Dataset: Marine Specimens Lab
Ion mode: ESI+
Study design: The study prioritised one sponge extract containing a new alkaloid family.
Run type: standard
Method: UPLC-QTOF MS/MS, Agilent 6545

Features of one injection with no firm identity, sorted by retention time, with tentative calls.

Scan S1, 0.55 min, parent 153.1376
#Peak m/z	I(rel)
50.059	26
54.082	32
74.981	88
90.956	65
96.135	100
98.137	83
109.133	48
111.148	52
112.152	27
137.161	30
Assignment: The ion is C9H17N2+. A better scan would help confirm this. Much of the strong signal is not assigned to this ion.

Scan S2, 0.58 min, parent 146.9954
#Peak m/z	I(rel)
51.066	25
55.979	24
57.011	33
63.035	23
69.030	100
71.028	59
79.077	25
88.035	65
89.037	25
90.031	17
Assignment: Likely inorganic or metal-containing ion. A better scan would help confirm this. Estimated probability 0.76.

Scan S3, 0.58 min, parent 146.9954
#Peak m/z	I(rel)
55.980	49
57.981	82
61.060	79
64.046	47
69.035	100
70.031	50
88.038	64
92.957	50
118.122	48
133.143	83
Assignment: Likely inorganic or metal-containing ion. A better scan would help confirm this. Estimated probability 0.77.

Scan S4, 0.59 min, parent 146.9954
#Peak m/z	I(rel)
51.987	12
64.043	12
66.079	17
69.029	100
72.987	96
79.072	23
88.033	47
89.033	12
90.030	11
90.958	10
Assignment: Ion formula probably C4H4ClN2O2+. A better scan would help confirm this. Much of the strong signal is not assigned to this ion.

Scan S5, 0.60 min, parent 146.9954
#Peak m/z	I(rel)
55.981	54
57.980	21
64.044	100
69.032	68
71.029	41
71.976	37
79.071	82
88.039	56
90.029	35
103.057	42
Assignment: Ion formula probably C4H4ClN2O2+. A better scan would help confirm this. Much of the strong signal is not assigned to this ion.

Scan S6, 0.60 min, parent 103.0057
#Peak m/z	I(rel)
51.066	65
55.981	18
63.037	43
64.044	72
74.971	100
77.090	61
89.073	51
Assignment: Likely inorganic or metal-containing ion. A better scan would help confirm this. Estimated probability 0.77.

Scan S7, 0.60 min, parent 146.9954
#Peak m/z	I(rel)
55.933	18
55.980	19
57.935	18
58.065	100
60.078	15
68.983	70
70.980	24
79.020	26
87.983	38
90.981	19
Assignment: Likely inorganic or metal-containing ion. A better scan would help confirm this. Estimated probability 0.78.

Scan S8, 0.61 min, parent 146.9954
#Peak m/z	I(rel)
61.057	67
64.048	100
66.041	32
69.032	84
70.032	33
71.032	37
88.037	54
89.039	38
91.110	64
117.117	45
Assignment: Ion formula probably C4H4ClN2O2+. A better scan would help confirm this. Much of the strong signal is not assigned to this ion.
